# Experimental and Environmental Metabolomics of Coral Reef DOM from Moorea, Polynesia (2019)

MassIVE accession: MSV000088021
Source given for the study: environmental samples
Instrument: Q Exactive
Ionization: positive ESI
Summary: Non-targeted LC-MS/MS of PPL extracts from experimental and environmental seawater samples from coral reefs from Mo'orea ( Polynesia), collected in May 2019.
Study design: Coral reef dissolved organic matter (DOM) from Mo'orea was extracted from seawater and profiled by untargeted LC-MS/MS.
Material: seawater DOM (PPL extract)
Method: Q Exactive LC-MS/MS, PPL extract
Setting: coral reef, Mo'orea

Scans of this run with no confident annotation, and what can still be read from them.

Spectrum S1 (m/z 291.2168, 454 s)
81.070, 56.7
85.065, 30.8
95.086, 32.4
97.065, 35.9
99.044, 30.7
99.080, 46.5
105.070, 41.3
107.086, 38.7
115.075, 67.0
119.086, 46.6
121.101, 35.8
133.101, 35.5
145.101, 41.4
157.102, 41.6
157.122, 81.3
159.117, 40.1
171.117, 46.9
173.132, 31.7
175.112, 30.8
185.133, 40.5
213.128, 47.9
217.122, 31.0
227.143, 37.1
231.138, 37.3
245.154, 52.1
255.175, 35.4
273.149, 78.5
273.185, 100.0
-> Best ion formula, uncertain: C15H31O5+. A better scan would help confirm this.
Peaks: 81.070 C6H9+ | 85.065 C5H9O+ | 95.086 C7H11+ | 97.065 C6H9O+ | 99.044 C5H7O2+ | 99.080 C6H11O+ | 105.070 C8H9+ | 107.086 C8H11+ | 115.075 C6H11O2+ | 119.086 C9H11+ | 121.101 C9H13+ | 133.101 C10H13+ | 145.101 C11H13+ | 157.102 C12H13+ | 157.122 C9H17O2+ | 159.117 C12H15+ | 173.132 C13H17+ | 175.112 C12H15O+

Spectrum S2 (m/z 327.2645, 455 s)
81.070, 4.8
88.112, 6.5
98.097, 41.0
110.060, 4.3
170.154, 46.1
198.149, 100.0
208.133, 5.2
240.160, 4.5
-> Likely formula C18H34N2O3 ([M+H]+, ion C18H35N2O3+).
Peaks: 81.070 C6H9+ | 88.112 C5H14N+ | 98.097 C6H12N+ | 110.060 C6H8NO+ | 170.154 C10H20NO+ | 198.149 C11H20NO2+ | 240.160 C13H22NO3+ loss of C5H13N

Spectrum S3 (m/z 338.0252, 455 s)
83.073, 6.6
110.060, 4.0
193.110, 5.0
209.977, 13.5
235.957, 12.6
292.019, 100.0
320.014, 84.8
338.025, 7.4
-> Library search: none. Candidate ion formulas, none certain: C15H13ClNO4S+, score 0.61. If right, neutral C15H12ClNO4S, [M+H]+. Under C15H13ClNO4S+: fragments: 320.014 C15H11ClNO3S+, 292.019 C14H11ClNO2S+, 209.977 C9H5ClNOS+, 110.060 C6H8NO+. Mass differences fit H2O to 320.014, CH2O2 to 292.019.

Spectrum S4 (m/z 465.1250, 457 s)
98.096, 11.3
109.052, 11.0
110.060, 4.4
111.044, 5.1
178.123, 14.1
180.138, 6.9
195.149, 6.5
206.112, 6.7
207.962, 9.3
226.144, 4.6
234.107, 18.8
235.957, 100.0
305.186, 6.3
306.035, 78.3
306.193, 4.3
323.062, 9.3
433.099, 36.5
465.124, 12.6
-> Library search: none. Candidate ion formulas, none certain: C22H26ClN2O5S+, score 0.23. Mass differences fit CH4O to 433.099. By mass alone: 111.044 C6H7O2+, 98.096 C6H12N+.

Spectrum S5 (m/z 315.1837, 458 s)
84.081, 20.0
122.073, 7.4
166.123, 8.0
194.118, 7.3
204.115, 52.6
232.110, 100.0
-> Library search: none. No formula scored well. By mass alone: 166.123 C10H16NO+, 84.081 C5H10N+.

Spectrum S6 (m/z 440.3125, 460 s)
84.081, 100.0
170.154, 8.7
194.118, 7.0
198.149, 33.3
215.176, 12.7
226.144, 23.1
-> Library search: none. Candidate ion formulas, none certain: C23H42N3O5+, score 0.72; C21H47NO6P+, score 0.10. If right, neutral C23H41N3O5, [M+H]+. Under C23H42N3O5+: assigned ions: 226.144 C12H20NO3+, 215.176 C11H23N2O2+, 198.149 C11H20NO2+, 194.118 C11H16NO2+, 170.154 C10H20NO+, 84.081 C5H10N+.

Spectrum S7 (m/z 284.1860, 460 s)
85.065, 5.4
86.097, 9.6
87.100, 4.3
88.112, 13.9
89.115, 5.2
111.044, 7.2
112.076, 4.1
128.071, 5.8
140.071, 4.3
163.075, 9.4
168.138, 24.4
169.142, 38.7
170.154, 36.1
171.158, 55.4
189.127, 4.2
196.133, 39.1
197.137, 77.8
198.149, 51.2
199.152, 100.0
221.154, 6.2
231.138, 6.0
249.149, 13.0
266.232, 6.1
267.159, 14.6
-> Best ion formula, uncertain: C15H26NO4+.

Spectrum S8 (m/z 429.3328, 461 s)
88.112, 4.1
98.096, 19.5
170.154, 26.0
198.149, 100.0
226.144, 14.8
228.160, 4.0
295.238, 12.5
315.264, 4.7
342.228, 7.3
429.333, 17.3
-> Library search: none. Candidate ion formulas, none certain: C23H45N2O5+, score 0.71. If right, neutral C23H44N2O5, [M+H]+. Under C23H45N2O5+: assigned ions: 342.228 C18H32NO5+, 315.264 C17H35N2O3+, 295.238 C17H31N2O2+, 228.160 C12H22NO3+, 226.144 C12H20NO3+, 198.149 C11H20NO2+, 170.154 C10H20NO+, 98.096 C6H12N+, 88.112 C5H14N+.

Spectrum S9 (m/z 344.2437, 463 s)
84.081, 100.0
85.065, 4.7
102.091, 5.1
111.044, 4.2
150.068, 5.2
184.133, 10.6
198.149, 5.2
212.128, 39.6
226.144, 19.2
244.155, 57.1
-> Best ion formula, uncertain: C18H34NO5+. A better scan would help confirm this.
Peaks: 85.065 C5H9O+ | 111.044 C6H7O2+ | 184.133 C10H18NO2+ | 198.149 C11H20NO2+ | 212.128 C11H18NO3+ | 226.144 C12H20NO3+ | 244.155 C12H22NO4+

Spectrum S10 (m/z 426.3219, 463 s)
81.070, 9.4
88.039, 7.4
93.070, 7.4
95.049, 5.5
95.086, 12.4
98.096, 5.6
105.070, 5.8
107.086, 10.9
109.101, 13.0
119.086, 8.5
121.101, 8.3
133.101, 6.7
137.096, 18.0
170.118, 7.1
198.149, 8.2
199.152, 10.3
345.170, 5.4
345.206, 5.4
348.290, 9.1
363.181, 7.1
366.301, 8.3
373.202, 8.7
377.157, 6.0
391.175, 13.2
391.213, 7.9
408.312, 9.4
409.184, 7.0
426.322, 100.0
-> Best ion formula, uncertain: C24H44NO5+.
Peaks: 81.070 C6H9+ | 88.039 C3H6NO2+ | 93.070 C7H9+ | 95.049 C6H7O+ | 95.086 C7H11+ | 98.096 C6H12N+ | 105.070 C8H9+ | 107.086 C8H11+ | 109.101 C8H13+ | 119.086 C9H11+ | 121.101 C9H13+ | 133.101 C10H13+ | 137.096 C9H13O+ | 170.118 C9H16NO2+ | 198.149 C11H20NO2+ | 348.290 C22H38NO2+ loss of C2H6O3 | 366.301 C22H40NO3+ loss of C2H4O2 | 408.312 C24H42NO4+ loss of H2O | 426.322 precursor

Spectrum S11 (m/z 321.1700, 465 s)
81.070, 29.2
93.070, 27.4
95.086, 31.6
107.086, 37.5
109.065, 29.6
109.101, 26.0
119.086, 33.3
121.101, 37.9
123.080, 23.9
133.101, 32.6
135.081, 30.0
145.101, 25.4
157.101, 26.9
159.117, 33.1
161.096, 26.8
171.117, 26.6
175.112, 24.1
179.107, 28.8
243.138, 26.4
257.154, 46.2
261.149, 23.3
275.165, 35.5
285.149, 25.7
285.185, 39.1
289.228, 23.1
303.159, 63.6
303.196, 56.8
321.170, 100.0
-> Likely formula C18H24O5 ([M+H]+, ion C18H25O5+).
Peaks: 81.070 C6H9+ | 93.070 C7H9+ | 95.086 C7H11+ | 107.086 C8H11+ | 109.065 C7H9O+ | 109.101 C8H13+ | 119.086 C9H11+ | 121.101 C9H13+ | 123.080 C8H11O+ | 133.101 C10H13+ | 135.081 C9H11O+ | 145.101 C11H13+ | 157.101 C12H13+ | 159.117 C12H15+ | 161.096 C11H13O+ | 171.117 C13H15+ | 175.112 C12H15O+ | 179.107 C11H15O2+ | 243.138 C16H19O2+ loss of C2H6O3 | 257.154 C17H21O2+ loss of CH2O2 + H2O | 261.149 C16H21O3+ loss of C2H4O2 | 275.165 C17H23O3+ loss of CH2O2 | 285.149 C18H21O3+ loss of 2 H2O | 303.159 C18H23O4+ loss of H2O | 321.170 precursor

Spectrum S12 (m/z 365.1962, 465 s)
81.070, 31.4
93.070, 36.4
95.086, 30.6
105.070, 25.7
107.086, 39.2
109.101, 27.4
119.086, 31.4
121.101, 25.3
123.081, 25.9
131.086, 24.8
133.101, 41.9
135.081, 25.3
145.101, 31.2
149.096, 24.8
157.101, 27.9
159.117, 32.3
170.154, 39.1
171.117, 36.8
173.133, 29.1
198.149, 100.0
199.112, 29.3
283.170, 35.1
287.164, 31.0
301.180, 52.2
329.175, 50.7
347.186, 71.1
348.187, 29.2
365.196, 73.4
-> Likely formula C20H28O6 ([M+H]+, ion C20H29O6+).
Peaks: 81.070 C6H9+ | 93.070 C7H9+ | 95.086 C7H11+ | 105.070 C8H9+ | 107.086 C8H11+ | 109.101 C8H13+ | 119.086 C9H11+ | 121.101 C9H13+ | 123.081 C8H11O+ | 131.086 C10H11+ | 133.101 C10H13+ | 135.081 C9H11O+ | 145.101 C11H13+ | 149.096 C10H13O+ | 157.101 C12H13+ | 159.117 C12H15+ | 171.117 C13H15+ | 173.133 C13H17+ | 199.112 C14H15O+ | 283.170 C19H23O2+ loss of CH6O4 | 287.164 C18H23O3+ loss of C2H6O3 | 301.180 C19H25O3+ loss of CH2O2 + H2O | 329.175 C20H25O4+ loss of 2 H2O | 347.186 C20H27O5+ loss of H2O | 365.196 precursor

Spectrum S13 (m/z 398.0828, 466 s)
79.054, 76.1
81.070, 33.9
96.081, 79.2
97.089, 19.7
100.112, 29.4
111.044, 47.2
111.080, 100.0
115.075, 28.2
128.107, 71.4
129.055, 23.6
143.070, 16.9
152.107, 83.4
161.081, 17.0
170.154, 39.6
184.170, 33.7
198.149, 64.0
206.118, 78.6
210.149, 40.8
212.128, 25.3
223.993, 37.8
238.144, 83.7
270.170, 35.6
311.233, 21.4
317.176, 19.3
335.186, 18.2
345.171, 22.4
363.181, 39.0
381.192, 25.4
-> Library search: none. Candidate ion formulas, none certain: C17H21NO6PS+, score 0.10; C18H21ClNO5S+, score 0.09. By mass alone: 170.154 C10H20NO+, 152.107 C9H14NO+, 143.070 C7H11O3+, 129.055 C6H9O3+, 128.107 C7H14NO+, 115.075 C6H11O2+, 111.080 C7H11O+, 111.044 C6H7O2+, 100.112 C6H14N+, 96.081 C6H10N+, 81.070 C6H9+, 79.054 C6H7+.

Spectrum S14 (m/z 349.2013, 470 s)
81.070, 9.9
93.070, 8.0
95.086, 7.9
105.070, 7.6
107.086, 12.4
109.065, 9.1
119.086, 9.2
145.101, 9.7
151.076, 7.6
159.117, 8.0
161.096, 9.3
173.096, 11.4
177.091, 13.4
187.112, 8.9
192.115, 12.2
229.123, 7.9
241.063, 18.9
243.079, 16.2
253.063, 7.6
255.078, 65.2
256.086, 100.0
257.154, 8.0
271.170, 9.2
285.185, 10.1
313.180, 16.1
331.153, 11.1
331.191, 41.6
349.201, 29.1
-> Composition C20H29O5+; not identified further. Some main peaks are unassigned, so the spectrum may be mixed.

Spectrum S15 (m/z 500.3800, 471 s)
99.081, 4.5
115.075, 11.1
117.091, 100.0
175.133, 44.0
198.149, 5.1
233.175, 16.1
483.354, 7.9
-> Likely PPG (8), CC(O)COC(C)COC(C)COC(C)COC(C)COC(C)COC(C)COC(C)CO (C24H50O9, [M+NH4]+). Likely class: Organooxygen compounds.
Possible structures for C24H50O9 [M+NH4]+ (probability): PPG (8), CC(O)COC(C)COC(C)COC(C)COC(C)COC(C)COC(C)COC(C)CO 74% | OCCCOCCCOCCCOCCCOCCCOCCCOCCCOCCCO 5% | CC(O)COC(C)COC(C)COC(C)COCC(C)OCC(C)OCC(C)OCC(C)O 4% | none of these 17%
Peaks: 99.081 C6H11O+ | 115.075 C6H11O2+ | 117.091 C6H13O2+ | 175.133 C9H19O3+ | 198.149 C11H20NO2+ | 233.175 C12H25O4+ | 483.354 C24H51O9+ loss of NH3

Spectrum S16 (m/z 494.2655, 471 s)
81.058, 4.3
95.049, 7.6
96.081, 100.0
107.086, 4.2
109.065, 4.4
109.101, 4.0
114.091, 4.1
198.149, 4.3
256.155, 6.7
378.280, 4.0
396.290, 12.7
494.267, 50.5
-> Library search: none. Candidate ion formulas, none certain: C28H36N3O5+, score 0.76. If right, neutral C28H35N3O5, [M+H]+. Under C28H36N3O5+: main product ions: 378.280 C26H36NO+, 256.155 C13H22NO4+, 198.149 C11H20NO2+, 114.091 C6H12NO+, 109.101 C8H13+, 109.065 C7H9O+, 107.086 C8H11+, 96.081 C6H10N+, 95.049 C6H7O+.

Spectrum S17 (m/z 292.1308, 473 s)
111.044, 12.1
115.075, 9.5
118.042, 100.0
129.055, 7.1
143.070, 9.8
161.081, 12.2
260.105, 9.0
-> Best ion formula, uncertain: C14H18N3O4+.
Peaks: 111.044 C6H7O2+ | 115.075 C6H11O2+ | 118.042 C8H6O+• | 129.055 C6H9O3+ | 143.070 C7H11O3+ | 161.081 C7H13O4+

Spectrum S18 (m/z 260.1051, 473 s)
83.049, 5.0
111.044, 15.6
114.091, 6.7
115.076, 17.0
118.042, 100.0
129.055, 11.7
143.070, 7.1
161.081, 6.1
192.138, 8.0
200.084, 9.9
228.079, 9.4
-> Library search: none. Candidate ion formulas, none certain: C11H19NO4P+, score 0.26. By mass alone: 143.070 C7H11O3+, 129.055 C6H9O3+, 115.076 C6H11O2+, 114.091 C6H12NO+, 111.044 C6H7O2+, 83.049 C5H7O+.

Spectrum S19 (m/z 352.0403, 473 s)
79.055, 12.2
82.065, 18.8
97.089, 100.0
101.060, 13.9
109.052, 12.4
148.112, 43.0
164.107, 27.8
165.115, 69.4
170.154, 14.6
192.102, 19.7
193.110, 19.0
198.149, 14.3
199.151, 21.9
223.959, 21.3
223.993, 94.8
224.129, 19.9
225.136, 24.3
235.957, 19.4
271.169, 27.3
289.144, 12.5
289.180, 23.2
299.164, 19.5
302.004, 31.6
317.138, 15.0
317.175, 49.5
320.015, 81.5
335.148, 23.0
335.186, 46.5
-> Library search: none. Candidate ion formulas, none certain: C16H15ClNO4S+, score 0.12. Mass differences fit CH4O to 320.015. By mass alone: 148.112 C10H14N+, 101.060 C5H9O2+, 82.065 C5H8N+, 79.055 C6H7+.
